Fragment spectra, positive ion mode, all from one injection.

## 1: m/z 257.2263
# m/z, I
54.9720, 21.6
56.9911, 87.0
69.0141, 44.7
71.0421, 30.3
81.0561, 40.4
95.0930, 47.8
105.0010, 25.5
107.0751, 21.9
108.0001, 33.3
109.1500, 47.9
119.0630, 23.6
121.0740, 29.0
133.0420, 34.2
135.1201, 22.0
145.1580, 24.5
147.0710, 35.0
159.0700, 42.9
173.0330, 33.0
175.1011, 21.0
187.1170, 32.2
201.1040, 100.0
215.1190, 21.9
Unassigned. Retention 17.5 min.

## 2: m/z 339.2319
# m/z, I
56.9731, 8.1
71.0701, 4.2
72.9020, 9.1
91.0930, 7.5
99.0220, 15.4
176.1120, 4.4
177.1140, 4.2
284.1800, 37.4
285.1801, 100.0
Tentative composition C23H31O2+. This scan alone may not settle the call. Some main peaks are unassigned, so the spectrum may be mixed. Retention 17.5 min.

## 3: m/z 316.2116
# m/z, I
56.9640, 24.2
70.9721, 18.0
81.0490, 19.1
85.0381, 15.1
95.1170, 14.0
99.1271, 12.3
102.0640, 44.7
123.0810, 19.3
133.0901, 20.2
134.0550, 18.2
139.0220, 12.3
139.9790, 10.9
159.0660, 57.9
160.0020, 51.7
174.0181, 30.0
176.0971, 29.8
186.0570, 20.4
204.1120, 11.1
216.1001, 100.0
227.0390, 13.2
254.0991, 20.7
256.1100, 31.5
Tentative composition C16H30NO5+. This scan alone may not settle the call. Retention 17.5 min.

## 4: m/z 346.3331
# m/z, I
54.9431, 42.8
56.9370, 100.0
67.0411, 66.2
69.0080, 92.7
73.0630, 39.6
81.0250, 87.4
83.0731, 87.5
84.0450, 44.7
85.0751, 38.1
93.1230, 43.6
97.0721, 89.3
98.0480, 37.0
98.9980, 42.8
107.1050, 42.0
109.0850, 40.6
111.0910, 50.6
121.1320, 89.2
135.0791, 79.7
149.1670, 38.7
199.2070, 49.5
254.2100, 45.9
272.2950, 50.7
Unassigned. Retention 17.5 min.

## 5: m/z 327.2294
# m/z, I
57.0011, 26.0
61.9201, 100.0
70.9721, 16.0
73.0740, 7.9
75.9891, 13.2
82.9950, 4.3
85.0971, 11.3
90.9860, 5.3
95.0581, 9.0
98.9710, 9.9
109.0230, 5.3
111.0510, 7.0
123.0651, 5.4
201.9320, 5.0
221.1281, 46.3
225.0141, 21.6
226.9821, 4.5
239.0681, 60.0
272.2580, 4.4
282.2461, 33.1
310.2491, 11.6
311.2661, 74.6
Tentative composition C20H32NaO2+. Another ion of the same compound would help confirm this. Some main peaks are unassigned, so the spectrum may be mixed. Retention 17.5 min.

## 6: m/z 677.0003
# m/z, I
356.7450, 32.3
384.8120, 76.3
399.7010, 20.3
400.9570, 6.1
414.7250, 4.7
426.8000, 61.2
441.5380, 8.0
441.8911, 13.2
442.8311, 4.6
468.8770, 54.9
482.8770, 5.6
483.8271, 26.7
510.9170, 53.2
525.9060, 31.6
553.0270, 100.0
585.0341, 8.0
Reads as inorganic or metal-containing ion. Retention 17.5 min.

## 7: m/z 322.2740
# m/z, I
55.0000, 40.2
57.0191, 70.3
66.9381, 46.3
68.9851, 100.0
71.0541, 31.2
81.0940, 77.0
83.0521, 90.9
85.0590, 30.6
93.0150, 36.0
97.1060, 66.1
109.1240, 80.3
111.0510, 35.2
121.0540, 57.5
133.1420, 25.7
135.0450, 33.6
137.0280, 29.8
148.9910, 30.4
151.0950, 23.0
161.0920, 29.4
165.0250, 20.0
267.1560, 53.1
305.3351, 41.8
Tentative composition C20H36NO2+. Some main peaks are unassigned, so the spectrum may be mixed. Retention 17.5 min.

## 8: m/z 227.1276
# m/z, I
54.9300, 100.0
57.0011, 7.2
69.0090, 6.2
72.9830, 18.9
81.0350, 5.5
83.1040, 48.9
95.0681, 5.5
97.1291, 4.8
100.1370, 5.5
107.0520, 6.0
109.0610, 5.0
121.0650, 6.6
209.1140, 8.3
Composition C12H19O4+; not identified further. This scan alone may not settle the call. Some main peaks are unassigned, so the spectrum may be mixed. Retention 17.5 min.

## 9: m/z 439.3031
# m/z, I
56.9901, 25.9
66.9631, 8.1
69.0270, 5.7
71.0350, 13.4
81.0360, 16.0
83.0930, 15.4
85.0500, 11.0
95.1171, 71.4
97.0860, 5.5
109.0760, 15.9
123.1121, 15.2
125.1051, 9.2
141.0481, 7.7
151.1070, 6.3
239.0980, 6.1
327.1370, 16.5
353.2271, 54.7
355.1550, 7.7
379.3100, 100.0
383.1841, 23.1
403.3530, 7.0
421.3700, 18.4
No confident match or formula. Retention 17.5 min.

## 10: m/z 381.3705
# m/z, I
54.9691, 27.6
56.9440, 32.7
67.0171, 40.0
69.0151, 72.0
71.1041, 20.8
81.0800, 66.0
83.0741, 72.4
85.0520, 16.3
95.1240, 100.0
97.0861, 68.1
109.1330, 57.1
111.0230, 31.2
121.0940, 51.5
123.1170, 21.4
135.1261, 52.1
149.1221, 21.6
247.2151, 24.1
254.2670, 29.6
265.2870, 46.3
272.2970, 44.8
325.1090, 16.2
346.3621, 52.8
Not annotated. Retention 17.5 min.

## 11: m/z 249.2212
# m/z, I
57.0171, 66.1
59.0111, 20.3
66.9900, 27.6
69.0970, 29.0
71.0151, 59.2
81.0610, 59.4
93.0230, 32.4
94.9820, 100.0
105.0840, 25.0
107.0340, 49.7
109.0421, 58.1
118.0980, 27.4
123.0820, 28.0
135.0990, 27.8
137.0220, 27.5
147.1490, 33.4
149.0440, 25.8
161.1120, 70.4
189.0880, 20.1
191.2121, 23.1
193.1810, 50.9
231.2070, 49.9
Unknown. Retention 17.5 min.

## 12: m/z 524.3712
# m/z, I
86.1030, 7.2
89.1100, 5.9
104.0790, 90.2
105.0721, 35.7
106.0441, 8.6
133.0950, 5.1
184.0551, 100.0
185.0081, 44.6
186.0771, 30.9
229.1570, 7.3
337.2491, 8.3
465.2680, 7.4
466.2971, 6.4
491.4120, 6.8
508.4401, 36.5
Composition C26H55NO7P+; not identified further. This scan alone may not settle the call. Some main peaks are unassigned, so the spectrum may be mixed. Retention 17.5 min.

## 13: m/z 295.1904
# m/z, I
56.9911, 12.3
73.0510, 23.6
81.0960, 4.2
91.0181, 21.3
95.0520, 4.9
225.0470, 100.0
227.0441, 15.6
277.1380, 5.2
Tentative composition C17H27O4+. Some main peaks are unassigned, so the spectrum may be mixed. Retention 17.5 min.

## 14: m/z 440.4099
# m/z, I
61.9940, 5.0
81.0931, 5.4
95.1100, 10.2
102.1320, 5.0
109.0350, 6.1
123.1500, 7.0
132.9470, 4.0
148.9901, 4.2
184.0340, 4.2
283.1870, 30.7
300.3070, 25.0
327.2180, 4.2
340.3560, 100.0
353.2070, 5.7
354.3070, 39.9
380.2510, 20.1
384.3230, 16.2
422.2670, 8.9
Tentative composition C27H54NO3+. Retention 17.5 min.

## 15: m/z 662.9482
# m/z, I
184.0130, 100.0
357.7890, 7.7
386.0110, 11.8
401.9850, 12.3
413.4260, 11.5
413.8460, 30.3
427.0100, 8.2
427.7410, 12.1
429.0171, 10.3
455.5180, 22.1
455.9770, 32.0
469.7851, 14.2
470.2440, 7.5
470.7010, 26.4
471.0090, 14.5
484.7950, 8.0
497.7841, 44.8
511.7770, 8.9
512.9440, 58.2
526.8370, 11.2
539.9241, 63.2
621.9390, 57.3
Reads as inorganic or metal-containing ion. Retention 17.5 min.

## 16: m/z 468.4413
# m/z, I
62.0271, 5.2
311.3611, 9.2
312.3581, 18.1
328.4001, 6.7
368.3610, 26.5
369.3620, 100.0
Composition C29H58NO3+; not identified further. This scan alone may not settle the call. Retention 17.5 min.

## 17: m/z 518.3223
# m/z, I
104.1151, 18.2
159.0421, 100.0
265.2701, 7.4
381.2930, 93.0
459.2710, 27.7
Likely the lipid LPC 16:0 (C24H50NO7P, [M+Na]+). This scan alone may not settle the call. Retention 17.5 min.

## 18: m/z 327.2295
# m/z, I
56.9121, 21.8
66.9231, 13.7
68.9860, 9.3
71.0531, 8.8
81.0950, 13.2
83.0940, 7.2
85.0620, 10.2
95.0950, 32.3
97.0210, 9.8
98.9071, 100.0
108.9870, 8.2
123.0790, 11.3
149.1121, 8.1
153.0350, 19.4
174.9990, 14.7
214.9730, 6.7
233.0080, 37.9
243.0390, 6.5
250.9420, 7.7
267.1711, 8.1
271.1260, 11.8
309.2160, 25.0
Tentative composition C20H32NaO2+. Another ion of the same compound would help confirm this. Retention 17.5 min.

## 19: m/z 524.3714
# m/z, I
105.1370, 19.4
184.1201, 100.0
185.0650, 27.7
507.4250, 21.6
Tentative composition C26H55NO7P+. Some main peaks are unassigned, so the spectrum may be mixed. Retention 17.5 min.

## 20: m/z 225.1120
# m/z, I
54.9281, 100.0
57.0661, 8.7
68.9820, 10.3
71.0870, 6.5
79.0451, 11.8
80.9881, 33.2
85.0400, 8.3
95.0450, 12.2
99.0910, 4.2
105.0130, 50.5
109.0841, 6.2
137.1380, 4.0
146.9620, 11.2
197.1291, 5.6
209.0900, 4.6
Composition C12H17O4+; not identified further. This scan alone may not settle the call. Retention 17.5 min.

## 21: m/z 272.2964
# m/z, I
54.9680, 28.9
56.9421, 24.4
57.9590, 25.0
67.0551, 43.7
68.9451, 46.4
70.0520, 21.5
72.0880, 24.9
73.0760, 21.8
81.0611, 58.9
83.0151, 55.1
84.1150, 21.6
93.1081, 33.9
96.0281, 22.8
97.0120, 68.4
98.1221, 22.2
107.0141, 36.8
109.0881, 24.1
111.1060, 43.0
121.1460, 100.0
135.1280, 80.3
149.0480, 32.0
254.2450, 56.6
Unassigned. Retention 17.5 min.

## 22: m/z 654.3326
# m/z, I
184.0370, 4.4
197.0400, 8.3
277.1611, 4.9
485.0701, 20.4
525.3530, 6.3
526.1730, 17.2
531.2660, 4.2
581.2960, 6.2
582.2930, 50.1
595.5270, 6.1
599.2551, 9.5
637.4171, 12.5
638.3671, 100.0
Tentative composition C33H54NO8P2+. This scan alone may not settle the call. Some main peaks are unassigned, so the spectrum may be mixed. Retention 17.5 min.

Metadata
Sample origin: Homo sapiens
MS platform: Orbitrap Eclipse
Run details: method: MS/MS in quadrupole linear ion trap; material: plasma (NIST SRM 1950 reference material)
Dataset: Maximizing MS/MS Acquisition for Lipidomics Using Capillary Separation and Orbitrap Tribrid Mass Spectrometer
